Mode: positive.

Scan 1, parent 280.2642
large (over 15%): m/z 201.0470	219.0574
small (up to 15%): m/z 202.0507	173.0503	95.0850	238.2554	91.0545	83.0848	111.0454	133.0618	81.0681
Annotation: Best ion formula, uncertain: C18H34NO+. This spectrum alone may not be enough to confirm it. Some main peaks are unassigned, so the spectrum may be mixed. tR 335 s.

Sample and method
Species: Homo sapiens
Acquired on: maXis
Material: blood plasma
Extract: ethanol-water (9:1)
Method: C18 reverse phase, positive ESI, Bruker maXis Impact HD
Clinical group: HIV infection
Title: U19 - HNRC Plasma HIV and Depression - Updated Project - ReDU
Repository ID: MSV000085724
